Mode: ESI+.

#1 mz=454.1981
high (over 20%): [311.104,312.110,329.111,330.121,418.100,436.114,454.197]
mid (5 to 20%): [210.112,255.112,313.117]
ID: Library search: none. Candidate ion formulas, none certain: C24H28N3O6+ (score 0.15, explains 60%). Observed at 2.7 min.

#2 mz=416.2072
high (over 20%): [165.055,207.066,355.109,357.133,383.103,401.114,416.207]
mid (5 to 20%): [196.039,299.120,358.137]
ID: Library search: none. No confident formula. Losses from the precursor: C3H9N to 357.133. Observed at 2.8 min.

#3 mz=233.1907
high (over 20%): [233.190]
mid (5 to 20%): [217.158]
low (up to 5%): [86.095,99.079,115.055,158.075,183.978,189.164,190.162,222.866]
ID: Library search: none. No confident formula. Observed at 3.4 min.

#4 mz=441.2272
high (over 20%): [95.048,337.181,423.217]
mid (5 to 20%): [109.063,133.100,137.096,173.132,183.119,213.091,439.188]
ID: Tentative composition C26H33O6+. (p = 0.65). Observed at 3.0 min.
Peak assignments: 95.048: C6H7O+; 133.100: C10H13+; 137.096: C9H13O+; 173.132: C13H17+; 213.091: C14H13O2+; 337.181: C22H25O3+; 423.217: C26H31O5+ (loss of H2O)
Candidates for C26H32O6 [M+H]+, with the chance of each: CC1(C)OC(=O)C=CC2(C)C1C(O)C(=O)C1(C)C2CCC2(C)C(c3ccoc3)CC3OC321 (0.21); CC1(C)C(=O)CC2OC3CC4(C)C(c5ccoc5)CC5OC54C4(C)OC(=O)CC1C2(C)C34 (0.08); CC1(C)OC(=O)C=CC2(C)C1CC(=O)C1(C)C2C(O)CC2(C)C(c3ccoc3)CC3OC321 (0.07); not listed (0.64)

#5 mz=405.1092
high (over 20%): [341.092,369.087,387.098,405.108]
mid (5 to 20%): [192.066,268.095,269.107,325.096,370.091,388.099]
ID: Ion C22H17N2O6+, likely [M+H]+ of C22H16N2O6; structure open. (p = 0.88). Observed at 2.6 min.
Peak assignments: 192.066: C10H10NO3+; 269.107: C19H13N2+; 325.096: C21H13N2O2+ (loss of CH4O4); 341.092: C21H13N2O3+ (loss of CH2O2 + H2O); 369.087: C22H13N2O4+ (loss of 2 H2O); 387.098: C22H15N2O5+ (loss of H2O); 405.108: precursor

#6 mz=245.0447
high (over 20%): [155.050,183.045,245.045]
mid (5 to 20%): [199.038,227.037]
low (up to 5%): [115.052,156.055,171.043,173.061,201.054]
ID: Ion C13H9O5+, likely [M+H]+ of C13H8O5; structure open. A better scan would help confirm this. (p = 0.72). Observed at 2.8 min.
Peak assignments: 155.050: C11H7O+ (loss of C2H2O4); 171.043: C11H7O2+ (loss of C2H2O3); 183.045: C12H7O2+ (loss of CH2O3); 199.038: C12H7O3+ (loss of CH2O2); 201.054: C12H9O3+ (loss of CO2); 245.045: precursor

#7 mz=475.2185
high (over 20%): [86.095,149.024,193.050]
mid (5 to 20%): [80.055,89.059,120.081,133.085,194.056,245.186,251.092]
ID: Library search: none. No confident formula. Low-mass fragments fit 120.081 C8H10N+, 89.059 C4H9O2+. Commonly read as 89.059 (polyethylene glycol unit), though other structures fit. Observed at 2.7 min.

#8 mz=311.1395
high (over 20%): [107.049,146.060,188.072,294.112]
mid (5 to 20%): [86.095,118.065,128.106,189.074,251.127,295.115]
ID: Ion formula C18H19N2O3+; adduct and structure open. A better scan would help confirm this. Observed at 2.7 min.

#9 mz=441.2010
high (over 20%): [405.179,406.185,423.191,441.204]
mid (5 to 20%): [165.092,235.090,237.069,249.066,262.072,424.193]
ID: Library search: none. No confident formula. Losses from the precursor: H2O to 423.191, 2 H2O to 405.179. Observed at 3.3 min.

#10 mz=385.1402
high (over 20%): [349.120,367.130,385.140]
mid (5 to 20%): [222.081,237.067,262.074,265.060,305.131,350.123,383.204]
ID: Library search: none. No confident formula. Losses from the precursor: H2O to 367.130, 2 H2O to 349.120. Observed at 2.7 min.

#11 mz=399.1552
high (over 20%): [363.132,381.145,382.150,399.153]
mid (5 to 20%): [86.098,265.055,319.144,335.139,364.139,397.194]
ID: Ion C21H23N2O6+, likely [M+H]+ of C21H22N2O6; structure open. (p = 0.75). Observed at 2.8 min.
Peak assignments: 319.144: C20H19N2O2+ (loss of CH4O4); 335.139: C20H19N2O3+ (loss of CH2O2 + H2O); 363.132: C21H19N2O4+ (loss of 2 H2O); 381.145: C21H21N2O5+ (loss of H2O); 399.153: precursor

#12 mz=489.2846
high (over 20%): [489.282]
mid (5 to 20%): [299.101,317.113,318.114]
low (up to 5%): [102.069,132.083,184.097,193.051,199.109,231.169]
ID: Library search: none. No confident formula. Observed at 2.8 min.

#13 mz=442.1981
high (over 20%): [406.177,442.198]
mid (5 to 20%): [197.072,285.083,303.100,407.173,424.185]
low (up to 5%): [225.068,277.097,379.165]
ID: Ion C23H28N3O6+, likely [M+H]+ of C23H27N3O6; structure open. (p = 0.76). Observed at 2.6 min.
Peak assignments: 277.097: C17H13N2O2+; 303.100: C20H15O3+; 379.165: C22H23N2O4+ (loss of CH5NO2); 406.177: C23H24N3O4+ (loss of 2 H2O); 424.185: C23H26N3O5+ (loss of H2O); 442.198: precursor

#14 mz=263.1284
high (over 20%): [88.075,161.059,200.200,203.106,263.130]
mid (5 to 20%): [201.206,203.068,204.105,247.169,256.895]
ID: Ion C15H19O4+, likely [M+H]+ of C15H18O4; structure open. Observed at 2.7 min.

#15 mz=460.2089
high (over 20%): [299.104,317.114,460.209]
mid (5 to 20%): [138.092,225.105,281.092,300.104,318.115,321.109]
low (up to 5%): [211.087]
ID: Tentative composition C23H30N3O7+. (p = 0.73). Observed at 2.4 min.
Peak assignments: 138.092: C8H12NO+; 211.087: C13H11N2O+; 281.092: C16H13N2O3+; 299.104: C16H15N2O4+; 300.104: C20H14NO2+; 317.114: C16H17N2O5+; 321.109: C15H17N2O6+; 460.209: precursor

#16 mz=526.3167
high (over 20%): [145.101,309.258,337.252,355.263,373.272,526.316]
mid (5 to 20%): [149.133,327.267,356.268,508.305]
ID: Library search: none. No confident formula. Losses from the precursor: H2O to 508.305. Low-mass fragments fit 149.133 C11H17+, 145.101 C11H13+. Observed at 3.8 min.

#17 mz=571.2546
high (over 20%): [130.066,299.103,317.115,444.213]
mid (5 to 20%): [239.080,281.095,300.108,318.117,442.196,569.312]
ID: Ion C32H35N4O6+, likely [M+H]+ of C32H34N4O6; structure open. (p = 0.77). Observed at 2.9 min.
Peak assignments: 130.066: C9H8N+; 281.095: C21H13O+; 299.103: C16H15N2O4+; 442.196: C23H28N3O6+; 444.213: C23H30N3O6+

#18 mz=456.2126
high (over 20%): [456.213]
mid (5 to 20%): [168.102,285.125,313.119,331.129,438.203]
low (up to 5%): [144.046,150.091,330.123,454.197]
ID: Ion C24H30N3O6+, likely [M+H]+ of C24H29N3O6; structure open. (p = 0.86). Observed at 2.7 min.
Peak assignments: 150.091: C9H12NO+; 168.102: C9H14NO2+; 313.119: C17H17N2O4+; 331.129: C17H19N2O5+; 438.203: C24H28N3O5+ (loss of H2O); 456.213: precursor

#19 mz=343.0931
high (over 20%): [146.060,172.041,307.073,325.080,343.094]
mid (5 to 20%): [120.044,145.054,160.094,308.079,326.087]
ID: Ion C17H15N2O6+, likely [M+H]+ of C17H14N2O6; structure open. (p = 0.89). Observed at 2.6 min.
Peak assignments: 120.044: C7H6NO+; 146.060: C9H8NO+; 307.073: C17H11N2O4+ (loss of 2 H2O); 308.079: C17H12N2O4+•; 325.080: C17H13N2O5+ (loss of H2O); 343.094: precursor

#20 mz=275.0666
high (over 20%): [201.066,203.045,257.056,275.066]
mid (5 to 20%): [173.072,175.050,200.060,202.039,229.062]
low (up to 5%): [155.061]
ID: Ion C13H11N2O5+, likely [M+H]+ of C13H10N2O5; structure open. (p = 0.73). Observed at 2.4 min.
Peak assignments: 175.050: C9H7N2O2+; 201.066: C11H9N2O2+ (loss of C2H2O3); 203.045: C10H7N2O3+ (loss of C3H4O2); 257.056: C13H9N2O4+ (loss of H2O); 275.066: precursor

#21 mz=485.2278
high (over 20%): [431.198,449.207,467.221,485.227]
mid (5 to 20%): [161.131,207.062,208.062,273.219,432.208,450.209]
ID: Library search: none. No confident formula. Losses from the precursor: 2 H2O to 449.207. Observed at 3.3 min.

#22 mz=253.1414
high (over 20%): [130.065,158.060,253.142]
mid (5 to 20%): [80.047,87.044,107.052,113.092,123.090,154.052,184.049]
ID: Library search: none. No confident formula. Low-mass fragments fit 130.065 C9H8N+, 87.044 C4H7O2+. Commonly read as 130.065 (indole methylene), though other structures fit. Observed at 3.1 min.

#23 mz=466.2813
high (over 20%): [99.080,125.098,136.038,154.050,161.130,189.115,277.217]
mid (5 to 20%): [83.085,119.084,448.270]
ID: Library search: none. No confident formula. Losses from the precursor: H2O to 448.270. Low-mass fragments fit 83.085 C6H11+. Observed at 3.0 min.

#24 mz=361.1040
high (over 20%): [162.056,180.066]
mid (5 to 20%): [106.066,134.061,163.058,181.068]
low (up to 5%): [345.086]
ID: Ion C17H17N2O7+, likely [M+H]+ of C17H16N2O7; structure open. (p = 0.89). Observed at 2.6 min.
Peak assignments: 106.066: C7H8N+; 162.056: C9H8NO2+; 180.066: C9H10NO3+

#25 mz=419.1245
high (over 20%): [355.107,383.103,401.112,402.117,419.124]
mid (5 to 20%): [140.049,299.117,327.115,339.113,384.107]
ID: Ion C23H19N2O6+, likely [M+H]+ of C23H18N2O6; structure open. (p = 0.83). Observed at 2.8 min.
Peak assignments: 140.049: C10H6N+; 299.117: C20H15N2O+; 339.113: C22H15N2O2+ (loss of CH4O4); 355.107: C22H15N2O3+ (loss of CH2O2 + H2O); 383.103: C23H15N2O4+ (loss of 2 H2O); 401.112: C23H17N2O5+ (loss of H2O); 419.124: precursor

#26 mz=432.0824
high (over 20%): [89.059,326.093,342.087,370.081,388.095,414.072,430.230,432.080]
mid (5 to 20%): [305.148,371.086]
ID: Ion C22H14N3O7+, likely [M+H]+ of C22H13N3O7; structure open. (p = 0.78). Observed at 2.7 min.
Peak assignments: 326.093: C20H12N3O2+; 342.087: C20H12N3O3+ (loss of C2H2O4); 370.081: C21H12N3O4+ (loss of CH2O3); 388.095: C21H14N3O5+ (loss of CO2); 414.072: C22H12N3O6+ (loss of H2O); 432.080: precursor

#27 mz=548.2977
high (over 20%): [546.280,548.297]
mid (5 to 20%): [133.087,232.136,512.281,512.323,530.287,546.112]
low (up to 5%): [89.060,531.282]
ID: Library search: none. Candidate ion formulas, none certain: C24H48NNaO9P+ (score 0.35, explains 61%). Losses from the precursor: H2O to 530.287. Low-mass fragments fit 89.060 C4H9O2+. Commonly read as 89.060 (polyethylene glycol unit), though other structures fit. Observed at 3.8 min.

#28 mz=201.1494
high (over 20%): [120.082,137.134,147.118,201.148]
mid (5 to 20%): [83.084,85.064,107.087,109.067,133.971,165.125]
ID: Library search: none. No confident formula. Losses from the precursor: 3 H2O to 147.118, CH2O2 + H2O to 137.134. Observed at 2.9 min.

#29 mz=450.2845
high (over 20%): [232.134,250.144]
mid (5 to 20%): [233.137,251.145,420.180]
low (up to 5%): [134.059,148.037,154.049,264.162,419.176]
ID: Tentative composition C25H40NO6+. A better scan would help confirm this. (p = 0.84). Observed at 3.7 min.
Peak assignments: 134.059: C8H8NO+; 232.134: C14H18NO2+; 250.144: C14H20NO3+

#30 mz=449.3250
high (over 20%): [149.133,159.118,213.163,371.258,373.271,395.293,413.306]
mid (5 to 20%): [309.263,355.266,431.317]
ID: Tentative composition C27H45O5+. (p = 0.67). Observed at 3.6 min.
Peak assignments: 149.133: C11H17+; 159.118: C12H15+; 213.163: C16H21+; 371.258: C24H35O3+ (loss of C3H10O2); 373.271: C24H37O3+ (loss of C3H8O2); 395.293: C27H39O2+ (loss of 3 H2O); 413.306: C27H41O3+ (loss of 2 H2O); 431.317: C27H43O4+ (loss of H2O)

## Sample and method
Sample origin: Homo sapiens
Instrument: maXis
Sample metadata: method: RP C18 LC-MS/MS positive, maXis qTOF; extract: 90% ethanol; material: feces (swab extract)
Project: AMG 500 antibiotics 09222016
Tags: Fecal, American Gut, antibiotic
